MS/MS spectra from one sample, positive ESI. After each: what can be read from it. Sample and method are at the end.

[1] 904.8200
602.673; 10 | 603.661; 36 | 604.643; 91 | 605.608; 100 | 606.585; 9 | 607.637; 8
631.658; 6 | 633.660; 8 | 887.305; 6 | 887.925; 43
Ion formula probably C57H108NO6+. What was isolated is the M+2 isotope of that ion. RT = 4259 s

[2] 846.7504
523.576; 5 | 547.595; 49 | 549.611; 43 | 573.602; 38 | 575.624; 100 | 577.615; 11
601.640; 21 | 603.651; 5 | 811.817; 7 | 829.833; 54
The ion is C53H100NO6+. This scan alone may not settle the call. RT = 4168 s

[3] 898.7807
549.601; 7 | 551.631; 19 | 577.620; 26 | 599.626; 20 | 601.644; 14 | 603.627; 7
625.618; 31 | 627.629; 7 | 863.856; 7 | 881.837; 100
Ion formula probably C57H104NO6+. RT = 4196 s

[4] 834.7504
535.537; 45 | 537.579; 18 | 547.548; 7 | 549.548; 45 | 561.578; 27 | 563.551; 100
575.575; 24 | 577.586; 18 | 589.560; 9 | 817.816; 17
The ion is C52H100NO6+. This scan alone may not settle the call. RT = 4187 s

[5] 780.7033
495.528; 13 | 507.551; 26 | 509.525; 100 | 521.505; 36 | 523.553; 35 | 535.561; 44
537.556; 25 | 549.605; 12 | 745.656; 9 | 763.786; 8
The ion is C48H94NO6+. This scan alone may not settle the call. RT = 4128 s

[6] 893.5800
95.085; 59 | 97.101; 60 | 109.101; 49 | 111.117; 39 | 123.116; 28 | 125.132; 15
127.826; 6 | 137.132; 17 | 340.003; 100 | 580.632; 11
Small ions: 137.132 C10H17+, 125.132 C9H17+, 123.116 C9H15+, 111.117 C8H15+, 109.101 C8H13+, 97.101 C7H13+, 95.085 C7H11+. RT = 4214 s

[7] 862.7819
549.596; 7 <C38H77O+> | 561.605; 7 | 563.607; 100 | 565.632; 13 | 575.611; 21 <C40H79O+> | 577.625; 64 <C40H81O+>
589.623; 45 <C41H81O+> | 591.630; 40 | 603.644; 19 <C42H83O+> | 845.909; 22
Ion formula probably C54H104NO6+. This scan alone may not settle the call. RT = 4232 s

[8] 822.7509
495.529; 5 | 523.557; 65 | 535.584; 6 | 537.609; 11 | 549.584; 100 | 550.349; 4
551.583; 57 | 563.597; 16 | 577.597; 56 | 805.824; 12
The ion is C51H100NO6+. This scan alone may not settle the call. RT = 4198 s

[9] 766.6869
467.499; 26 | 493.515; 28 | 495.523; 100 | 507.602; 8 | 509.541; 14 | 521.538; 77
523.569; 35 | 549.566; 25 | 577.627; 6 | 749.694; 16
The ion is C47H92NO6+. This scan alone may not settle the call. RT = 4098 s

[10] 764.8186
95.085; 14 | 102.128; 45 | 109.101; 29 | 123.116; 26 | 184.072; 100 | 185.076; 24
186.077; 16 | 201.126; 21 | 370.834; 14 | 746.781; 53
Small ions: 123.116 C9H15+, 109.101 C8H13+, 102.128 C6H16N+, 95.085 C7H11+. RT = 4238 s

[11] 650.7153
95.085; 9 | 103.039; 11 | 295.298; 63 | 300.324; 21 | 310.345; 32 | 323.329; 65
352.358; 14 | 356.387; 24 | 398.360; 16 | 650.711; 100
Candidate ion formulas, none certain: C44H92NO+ (74% of fragment height). If C44H92NO+: peaks explained: 356.387 C23H50NO+, 323.329 C22H43O+, 310.345 C21H44N+, 300.324 C19H42NO+, 295.298 C20H39O+, 95.085 C7H11+. RT = 4185 s

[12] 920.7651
311.264; 5 | 575.611; 100 <C40H79O+> | 576.263; 4 | 599.575; 12 <C41H75O2+> | 601.599; 6 | 621.565; 7
623.610; 6 <C44H79O+> | 647.627; 8 | 649.642; 7 | 904.004; 38
Ion formula probably C59H102NO6+. RT = 4147 s

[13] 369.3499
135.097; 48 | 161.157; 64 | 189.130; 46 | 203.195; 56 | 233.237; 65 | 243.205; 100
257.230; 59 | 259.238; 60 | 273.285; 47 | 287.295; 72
The ion is C27H45+. This scan alone may not settle the call. Much of the strong signal is not assigned to this ion. RT = 4251 s

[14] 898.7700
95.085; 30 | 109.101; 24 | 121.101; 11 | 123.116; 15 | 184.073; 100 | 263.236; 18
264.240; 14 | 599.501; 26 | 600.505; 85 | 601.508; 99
Small ions: 123.116 C9H15+, 121.101 C9H13+, 109.101 C8H13+, 95.085 C7H11+. RT = 4134 s

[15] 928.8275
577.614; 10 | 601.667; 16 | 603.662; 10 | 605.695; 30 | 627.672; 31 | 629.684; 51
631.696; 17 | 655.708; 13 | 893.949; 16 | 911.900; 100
Ion formula probably C59H110NO6+. RT = 4268 s

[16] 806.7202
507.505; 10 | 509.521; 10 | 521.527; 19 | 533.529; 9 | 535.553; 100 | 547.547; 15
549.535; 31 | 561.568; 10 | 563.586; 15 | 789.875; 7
The ion is C50H96NO6+. This scan alone may not settle the call. RT = 4139 s

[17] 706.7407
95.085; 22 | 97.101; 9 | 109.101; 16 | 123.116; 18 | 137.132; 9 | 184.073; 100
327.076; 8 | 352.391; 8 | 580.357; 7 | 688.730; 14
Losses from the precursor: H2O to 688.730. Small ions: 137.132 C10H17+, 123.116 C9H15+, 109.101 C8H13+, 97.101 C7H13+, 95.085 C7H11+. RT = 4157 s

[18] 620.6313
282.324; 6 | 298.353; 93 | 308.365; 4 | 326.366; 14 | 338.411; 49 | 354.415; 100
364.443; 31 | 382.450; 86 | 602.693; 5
The ion is C41H82NO2+. This scan alone may not settle the call. Much of the strong signal is not assigned to this ion. RT = 4225 s

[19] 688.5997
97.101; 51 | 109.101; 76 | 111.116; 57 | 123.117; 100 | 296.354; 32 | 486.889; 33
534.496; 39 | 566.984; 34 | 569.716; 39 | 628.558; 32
Ion formula probably C47H78NO2+. RT = 4250 s

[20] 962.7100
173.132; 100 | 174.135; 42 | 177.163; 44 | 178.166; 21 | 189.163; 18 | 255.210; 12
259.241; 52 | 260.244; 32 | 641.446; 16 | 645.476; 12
Ion formula probably C63H94NO6+. What was isolated is the M+2 isotope of that ion. RT = 4104 s

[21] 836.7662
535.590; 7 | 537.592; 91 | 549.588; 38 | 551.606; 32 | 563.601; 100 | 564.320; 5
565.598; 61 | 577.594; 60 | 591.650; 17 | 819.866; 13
The ion is C52H102NO6+. This scan alone may not settle the call. RT = 4222 s

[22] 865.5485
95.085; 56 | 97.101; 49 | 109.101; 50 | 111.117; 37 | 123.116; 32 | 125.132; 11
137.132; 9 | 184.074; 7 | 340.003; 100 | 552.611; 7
Small ions: 137.132 C10H17+, 125.132 C9H17+, 123.116 C9H15+, 111.117 C8H15+, 109.101 C8H13+, 97.101 C7H13+, 95.085 C7H11+. RT = 4153 s

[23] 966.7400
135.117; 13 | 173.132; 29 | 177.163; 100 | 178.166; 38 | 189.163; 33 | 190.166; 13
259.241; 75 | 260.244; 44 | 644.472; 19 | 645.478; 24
Small ions: 173.132 C13H17+, 135.117 C10H15+. RT = 4217 s

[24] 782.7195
495.528; 17 | 509.564; 100 <C35H73O+> | 523.561; 88 | 537.562; 83 <C36H73O2+> | 538.416; 3 | 551.582; 22
565.608; 6 | 723.607; 4 | 763.872; 3 | 764.869; 5
Ion formula probably C48H96NO6+. RT = 4165 s

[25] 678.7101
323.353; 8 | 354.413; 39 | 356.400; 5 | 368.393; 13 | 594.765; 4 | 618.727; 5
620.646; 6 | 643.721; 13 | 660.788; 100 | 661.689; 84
The ion is C45H92NO2+. This scan alone may not settle the call. RT = 4112 s

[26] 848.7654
521.569; 9 | 549.580; 100 | 550.294; 4 | 551.598; 7 | 563.612; 4 <C39H79O+> | 575.630; 57
577.614; 81 | 603.607; 24 <C41H79O2+> | 831.883; 23
The ion is C53H102NO6+. Class: Glycerolipids. This scan alone may not settle the call. RT = 4203 s

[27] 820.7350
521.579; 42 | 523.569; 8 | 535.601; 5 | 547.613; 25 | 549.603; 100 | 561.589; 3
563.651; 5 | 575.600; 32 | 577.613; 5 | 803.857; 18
The ion is C51H98NO6+. This scan alone may not settle the call. RT = 4155 s

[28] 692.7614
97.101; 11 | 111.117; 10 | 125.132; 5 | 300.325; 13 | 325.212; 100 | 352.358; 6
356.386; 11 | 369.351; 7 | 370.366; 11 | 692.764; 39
Reads as inorganic or metal-containing ion. This scan alone may not settle the call. RT = 4248 s

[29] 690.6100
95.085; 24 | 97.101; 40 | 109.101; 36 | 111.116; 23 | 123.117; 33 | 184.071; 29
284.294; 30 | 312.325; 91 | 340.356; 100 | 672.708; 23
Small ions: 123.117 C9H15+, 111.116 C8H15+, 109.101 C8H13+, 97.101 C7H13+, 95.085 C7H11+. RT = 4260 s

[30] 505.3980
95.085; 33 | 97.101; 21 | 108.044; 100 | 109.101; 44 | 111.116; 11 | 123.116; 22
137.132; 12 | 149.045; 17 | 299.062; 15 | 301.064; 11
Small ions: 137.132 C10H17+, 123.116 C9H15+, 111.116 C8H15+, 109.101 C8H13+, 97.101 C7H13+, 95.085 C7H11+. RT = 4122 s

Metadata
Species: Homo sapiens
Acquired on: LTQ Orbitrap Velos
Preparation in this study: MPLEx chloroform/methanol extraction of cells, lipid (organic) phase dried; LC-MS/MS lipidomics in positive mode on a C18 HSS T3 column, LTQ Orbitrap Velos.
Treatment: icMERS-CoV infection
Method: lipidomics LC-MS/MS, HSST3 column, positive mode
Material: primary lung fibroblasts
Time: 0 h
Project: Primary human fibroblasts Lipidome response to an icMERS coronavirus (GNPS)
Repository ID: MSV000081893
